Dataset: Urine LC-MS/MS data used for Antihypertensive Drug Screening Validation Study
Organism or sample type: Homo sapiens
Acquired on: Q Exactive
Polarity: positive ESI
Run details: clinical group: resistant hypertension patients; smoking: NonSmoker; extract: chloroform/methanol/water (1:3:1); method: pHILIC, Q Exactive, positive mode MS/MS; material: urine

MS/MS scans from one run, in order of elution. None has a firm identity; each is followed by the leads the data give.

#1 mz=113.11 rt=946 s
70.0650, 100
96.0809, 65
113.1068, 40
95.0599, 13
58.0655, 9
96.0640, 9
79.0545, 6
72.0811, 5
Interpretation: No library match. Formula: undetermined.

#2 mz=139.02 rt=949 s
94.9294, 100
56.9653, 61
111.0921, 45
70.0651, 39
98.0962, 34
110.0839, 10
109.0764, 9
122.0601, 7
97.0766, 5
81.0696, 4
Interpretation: Reads as inorganic or metal-containing ion. A better scan would help confirm this.

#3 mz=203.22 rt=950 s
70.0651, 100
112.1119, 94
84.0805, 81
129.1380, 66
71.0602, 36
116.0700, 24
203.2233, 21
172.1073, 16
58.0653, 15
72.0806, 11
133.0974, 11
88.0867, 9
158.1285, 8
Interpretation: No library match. Formula: undetermined.

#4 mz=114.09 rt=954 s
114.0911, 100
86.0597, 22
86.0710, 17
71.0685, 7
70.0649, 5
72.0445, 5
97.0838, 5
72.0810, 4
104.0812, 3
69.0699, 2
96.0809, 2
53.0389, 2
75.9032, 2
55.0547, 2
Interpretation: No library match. Formula: undetermined. Low-mass fragments fit 96.0809 C6H10N+, 86.0710 C3H8N3+, 86.0597 C4H8NO+, 72.0810 C4H10N+, 72.0445 C3H6NO+, 70.0649 C4H8N+, 69.0699 C5H9+, 55.0547 C4H7+, 53.0389 C4H5+.

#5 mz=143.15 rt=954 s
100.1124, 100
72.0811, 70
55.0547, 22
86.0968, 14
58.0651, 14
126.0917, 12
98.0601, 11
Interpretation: The ion at 72.0811 would be the monomer if this is a proton-bound dimer. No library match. Formula: undetermined.

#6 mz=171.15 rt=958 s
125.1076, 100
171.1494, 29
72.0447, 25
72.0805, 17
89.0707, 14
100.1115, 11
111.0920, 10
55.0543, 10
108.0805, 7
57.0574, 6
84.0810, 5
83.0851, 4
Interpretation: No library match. Formula: undetermined. Low-mass fragments fit 125.1076 C7H13N2+, 111.0920 C6H11N2+, 89.0707 C3H9N2O+, 84.0810 C5H10N+, 72.0805 C4H10N+, 72.0447 C3H6NO+, 55.0543 C4H7+.

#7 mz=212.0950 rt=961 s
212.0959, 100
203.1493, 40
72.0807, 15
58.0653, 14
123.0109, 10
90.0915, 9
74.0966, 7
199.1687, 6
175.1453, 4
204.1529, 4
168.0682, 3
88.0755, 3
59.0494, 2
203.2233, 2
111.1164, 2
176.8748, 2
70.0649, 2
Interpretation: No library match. Formula: undetermined. Low-mass fragments fit 90.0915 C4H12NO+, 88.0755 C4H10NO+, 74.0966 C4H12N+, 72.0807 C4H10N+, 59.0494 C3H7O+, 58.0653 C3H8N+.

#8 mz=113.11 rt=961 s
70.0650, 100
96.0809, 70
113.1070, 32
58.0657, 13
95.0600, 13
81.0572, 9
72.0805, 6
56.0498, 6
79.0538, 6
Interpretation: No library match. Formula: undetermined.
